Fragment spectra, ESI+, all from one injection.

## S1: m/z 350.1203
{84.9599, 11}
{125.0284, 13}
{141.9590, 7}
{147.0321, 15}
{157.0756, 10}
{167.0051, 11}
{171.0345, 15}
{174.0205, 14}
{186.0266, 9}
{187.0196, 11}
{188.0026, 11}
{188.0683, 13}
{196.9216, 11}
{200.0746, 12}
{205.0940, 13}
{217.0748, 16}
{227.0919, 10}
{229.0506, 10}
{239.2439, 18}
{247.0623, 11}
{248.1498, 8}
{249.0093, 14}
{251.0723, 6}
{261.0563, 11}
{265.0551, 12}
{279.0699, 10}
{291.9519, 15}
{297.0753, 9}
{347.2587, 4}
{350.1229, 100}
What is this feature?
Neutral losses: C6H10O5 to 188.0683. Tentative composition C15H21NNaO7+. This ion alone may not settle the call. Retention 92 s.

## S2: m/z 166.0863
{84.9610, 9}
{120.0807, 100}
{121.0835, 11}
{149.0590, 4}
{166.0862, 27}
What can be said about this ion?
Neutral losses: CH2O2 to 120.0807. The ion is C9H12NO2+. Likely class: Carboxylic acids and derivatives. This scan alone may not settle the call. Retention 98 s.

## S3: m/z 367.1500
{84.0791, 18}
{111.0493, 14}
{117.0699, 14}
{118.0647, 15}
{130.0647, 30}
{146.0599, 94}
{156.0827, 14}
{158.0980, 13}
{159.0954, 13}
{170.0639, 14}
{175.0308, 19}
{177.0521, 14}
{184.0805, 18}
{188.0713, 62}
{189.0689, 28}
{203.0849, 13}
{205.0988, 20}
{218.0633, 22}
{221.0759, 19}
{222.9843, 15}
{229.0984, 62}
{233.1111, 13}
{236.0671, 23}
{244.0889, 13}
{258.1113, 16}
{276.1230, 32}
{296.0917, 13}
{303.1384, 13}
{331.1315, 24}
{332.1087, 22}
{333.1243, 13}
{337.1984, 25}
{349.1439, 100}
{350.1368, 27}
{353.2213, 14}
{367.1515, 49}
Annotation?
Fragments: 276.1230 C15H18NO4+, 188.0713 C11H10NO2+, 146.0599 C9H8NO+. C17H23N2O7+; most likely C17H22N2O7 as [M+H]+. No structure assigned. Retention 104 s.

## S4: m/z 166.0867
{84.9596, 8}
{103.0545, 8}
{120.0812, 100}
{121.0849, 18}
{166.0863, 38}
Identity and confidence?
Neutral losses: CH2O2 to 120.0812. [M+H]+ of C9H11NO2, probably Phenylalanine, NC(Cc1ccccc1)C(=O)O. Likely class: Carboxylic acids and derivatives. This scan alone may not settle the call. Retention 100 s.
Ranked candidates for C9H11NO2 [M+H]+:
  Phenylalanine, NC(Cc1ccccc1)C(=O)O 83%
  other 17%

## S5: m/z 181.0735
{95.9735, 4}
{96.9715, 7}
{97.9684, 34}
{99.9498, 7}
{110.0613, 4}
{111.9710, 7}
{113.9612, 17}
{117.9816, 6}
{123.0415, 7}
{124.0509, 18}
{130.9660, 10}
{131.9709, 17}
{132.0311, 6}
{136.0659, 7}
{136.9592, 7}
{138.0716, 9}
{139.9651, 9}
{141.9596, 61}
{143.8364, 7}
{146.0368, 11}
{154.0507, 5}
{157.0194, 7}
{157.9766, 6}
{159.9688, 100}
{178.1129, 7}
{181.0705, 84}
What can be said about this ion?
Likely inorganic or metal-containing ion. Retention 92 s.

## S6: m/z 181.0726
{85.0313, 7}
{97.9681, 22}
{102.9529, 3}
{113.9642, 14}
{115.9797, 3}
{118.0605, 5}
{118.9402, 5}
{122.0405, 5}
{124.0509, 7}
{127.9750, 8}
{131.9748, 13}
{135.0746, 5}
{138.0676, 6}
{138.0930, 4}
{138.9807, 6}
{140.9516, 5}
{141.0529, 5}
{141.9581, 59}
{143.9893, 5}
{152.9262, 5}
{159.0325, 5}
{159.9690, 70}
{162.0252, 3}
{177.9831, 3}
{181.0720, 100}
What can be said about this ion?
Likely inorganic or metal-containing ion. Retention 93 s.

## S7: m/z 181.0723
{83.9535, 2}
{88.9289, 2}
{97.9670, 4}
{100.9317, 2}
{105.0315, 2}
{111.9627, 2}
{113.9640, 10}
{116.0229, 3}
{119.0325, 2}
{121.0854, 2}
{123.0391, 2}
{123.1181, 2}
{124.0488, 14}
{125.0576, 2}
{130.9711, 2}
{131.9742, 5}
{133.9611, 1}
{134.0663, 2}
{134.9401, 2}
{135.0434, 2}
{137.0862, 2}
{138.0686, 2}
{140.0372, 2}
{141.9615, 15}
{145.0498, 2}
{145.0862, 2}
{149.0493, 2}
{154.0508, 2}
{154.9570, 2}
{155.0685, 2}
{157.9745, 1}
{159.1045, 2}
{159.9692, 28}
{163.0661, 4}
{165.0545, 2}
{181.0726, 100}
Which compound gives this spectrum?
Likely inorganic or metal-containing ion. Retention 105 s.

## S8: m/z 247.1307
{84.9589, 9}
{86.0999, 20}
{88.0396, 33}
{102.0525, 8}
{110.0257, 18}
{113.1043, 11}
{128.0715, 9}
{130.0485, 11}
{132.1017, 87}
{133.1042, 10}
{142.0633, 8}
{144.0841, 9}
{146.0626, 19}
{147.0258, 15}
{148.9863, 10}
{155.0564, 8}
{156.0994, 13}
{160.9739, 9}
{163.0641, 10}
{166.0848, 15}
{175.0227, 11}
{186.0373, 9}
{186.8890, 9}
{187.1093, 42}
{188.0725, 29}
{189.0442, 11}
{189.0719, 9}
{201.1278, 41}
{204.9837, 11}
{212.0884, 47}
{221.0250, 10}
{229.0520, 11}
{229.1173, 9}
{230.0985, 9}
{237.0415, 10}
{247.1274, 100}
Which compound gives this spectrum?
Neutral losses: C2H4O2 to 187.1093. By mass alone: 88.0396 C3H6NO2+. Retention 95 s.

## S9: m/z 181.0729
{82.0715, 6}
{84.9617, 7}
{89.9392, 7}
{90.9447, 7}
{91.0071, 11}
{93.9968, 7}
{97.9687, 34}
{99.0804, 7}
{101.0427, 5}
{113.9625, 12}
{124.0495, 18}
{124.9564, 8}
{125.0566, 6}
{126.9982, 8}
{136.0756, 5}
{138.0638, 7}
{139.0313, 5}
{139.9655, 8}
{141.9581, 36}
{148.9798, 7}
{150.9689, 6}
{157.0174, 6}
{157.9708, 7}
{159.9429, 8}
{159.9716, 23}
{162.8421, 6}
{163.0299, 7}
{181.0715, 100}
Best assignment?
The ion is C7H9N4O2+. This scan alone may not settle the call. Retention 95 s.

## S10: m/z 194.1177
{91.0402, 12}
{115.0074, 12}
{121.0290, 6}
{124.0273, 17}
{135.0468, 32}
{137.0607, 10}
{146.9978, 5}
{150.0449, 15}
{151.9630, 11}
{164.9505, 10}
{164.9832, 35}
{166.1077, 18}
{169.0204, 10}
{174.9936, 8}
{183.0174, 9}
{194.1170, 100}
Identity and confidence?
The ion is C11H16NO2+. This scan alone may not settle the call. Some main peaks are unassigned, so the spectrum may be mixed. Retention 99 s.

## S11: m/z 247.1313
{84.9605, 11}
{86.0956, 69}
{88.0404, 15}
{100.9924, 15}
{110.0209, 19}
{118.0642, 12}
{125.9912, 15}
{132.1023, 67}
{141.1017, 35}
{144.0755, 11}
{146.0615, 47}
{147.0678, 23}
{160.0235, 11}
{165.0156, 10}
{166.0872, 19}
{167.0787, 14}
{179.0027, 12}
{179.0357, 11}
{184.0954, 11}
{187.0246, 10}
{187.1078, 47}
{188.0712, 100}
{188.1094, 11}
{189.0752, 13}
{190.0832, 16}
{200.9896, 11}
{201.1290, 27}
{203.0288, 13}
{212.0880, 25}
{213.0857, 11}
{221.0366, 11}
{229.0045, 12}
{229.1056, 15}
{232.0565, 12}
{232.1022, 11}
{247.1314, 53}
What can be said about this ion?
No confident match or formula. Retention 93 s.

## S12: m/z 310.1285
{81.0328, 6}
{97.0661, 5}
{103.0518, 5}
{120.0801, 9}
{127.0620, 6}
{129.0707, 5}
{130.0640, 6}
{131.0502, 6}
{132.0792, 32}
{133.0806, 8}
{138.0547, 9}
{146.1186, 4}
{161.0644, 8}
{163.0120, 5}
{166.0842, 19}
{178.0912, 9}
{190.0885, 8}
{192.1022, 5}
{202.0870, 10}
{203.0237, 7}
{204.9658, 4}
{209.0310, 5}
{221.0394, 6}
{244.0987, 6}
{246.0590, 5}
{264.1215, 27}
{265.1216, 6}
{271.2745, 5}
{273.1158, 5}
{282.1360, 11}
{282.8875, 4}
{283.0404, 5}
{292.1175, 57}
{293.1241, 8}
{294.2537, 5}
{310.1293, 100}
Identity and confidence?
Neutral losses: H2O to 292.1175. Peaks explained: 292.1175 C15H18NO5+, 202.0870 C12H12NO2+. The ion is C15H20NO6+. Retention 92 s.

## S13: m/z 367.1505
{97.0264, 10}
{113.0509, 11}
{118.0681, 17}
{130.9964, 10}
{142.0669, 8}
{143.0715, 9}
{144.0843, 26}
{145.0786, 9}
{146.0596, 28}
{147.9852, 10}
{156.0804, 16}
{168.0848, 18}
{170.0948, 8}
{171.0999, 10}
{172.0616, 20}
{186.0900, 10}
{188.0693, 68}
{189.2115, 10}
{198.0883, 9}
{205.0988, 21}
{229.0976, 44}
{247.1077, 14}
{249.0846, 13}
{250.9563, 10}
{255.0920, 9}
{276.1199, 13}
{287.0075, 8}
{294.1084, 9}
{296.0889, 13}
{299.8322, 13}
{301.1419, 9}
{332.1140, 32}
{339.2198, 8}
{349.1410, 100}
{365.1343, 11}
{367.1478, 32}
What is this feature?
Neutral losses: H2O to 349.1410, H2O + NH3 to 332.1140. Tentative composition C17H23N2O7+. This scan alone may not settle the call. Retention 105 s.

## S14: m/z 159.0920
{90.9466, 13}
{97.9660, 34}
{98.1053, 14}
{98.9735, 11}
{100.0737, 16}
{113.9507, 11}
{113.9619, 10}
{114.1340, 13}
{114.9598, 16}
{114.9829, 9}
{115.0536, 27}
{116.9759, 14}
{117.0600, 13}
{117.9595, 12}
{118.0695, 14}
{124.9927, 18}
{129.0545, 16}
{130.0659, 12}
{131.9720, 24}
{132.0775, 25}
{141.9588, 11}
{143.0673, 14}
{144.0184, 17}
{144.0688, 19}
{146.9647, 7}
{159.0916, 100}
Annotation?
Peaks explained: 130.0659 C9H8N+, 115.0536 C9H7+. Tentative composition C10H11N2+. Some main peaks are unassigned, so the spectrum may be mixed. Retention 105 s.

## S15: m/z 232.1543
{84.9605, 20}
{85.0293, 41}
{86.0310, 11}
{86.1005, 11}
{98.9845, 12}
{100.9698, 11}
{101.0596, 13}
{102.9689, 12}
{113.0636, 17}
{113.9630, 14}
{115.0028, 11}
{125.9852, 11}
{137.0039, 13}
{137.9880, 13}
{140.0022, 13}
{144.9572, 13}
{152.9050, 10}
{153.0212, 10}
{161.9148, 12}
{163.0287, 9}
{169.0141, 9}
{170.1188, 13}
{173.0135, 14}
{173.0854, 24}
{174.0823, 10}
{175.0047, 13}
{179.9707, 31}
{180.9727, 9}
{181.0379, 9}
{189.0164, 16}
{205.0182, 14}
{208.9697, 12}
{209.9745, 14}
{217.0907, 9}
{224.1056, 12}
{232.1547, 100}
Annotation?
The ion is C11H22NO4+. This scan alone may not settle the call. Some main peaks are unassigned, so the spectrum may be mixed. Retention 104 s.

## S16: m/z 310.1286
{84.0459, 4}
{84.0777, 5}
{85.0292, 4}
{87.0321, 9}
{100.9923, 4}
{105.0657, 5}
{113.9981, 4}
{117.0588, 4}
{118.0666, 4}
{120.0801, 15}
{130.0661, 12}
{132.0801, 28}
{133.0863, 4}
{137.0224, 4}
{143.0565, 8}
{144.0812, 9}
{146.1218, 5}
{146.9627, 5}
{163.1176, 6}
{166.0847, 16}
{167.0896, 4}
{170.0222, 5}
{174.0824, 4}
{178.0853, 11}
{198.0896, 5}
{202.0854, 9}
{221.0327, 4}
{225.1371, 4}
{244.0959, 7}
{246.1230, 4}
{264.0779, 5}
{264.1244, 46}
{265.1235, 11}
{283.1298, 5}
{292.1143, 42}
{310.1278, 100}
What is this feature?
Neutral losses: C5H8O4 to 178.0853, C6H12O6 to 130.0661. Fragments: 178.0853 C10H12NO2+, 132.0801 C9H10N+, 130.0661 C9H8N+, 120.0801 C8H10N+. Tentative composition C15H20NO6+. Retention 94 s.

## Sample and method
Species: Homo sapiens
Instrument: maXis 4G
Preparation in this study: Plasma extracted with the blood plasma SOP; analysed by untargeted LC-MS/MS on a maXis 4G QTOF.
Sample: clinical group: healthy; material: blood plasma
Project: Nobel twin study blood plasma
Tags: blood, serum, twins, NAFLD, Cirrhosis
MassIVE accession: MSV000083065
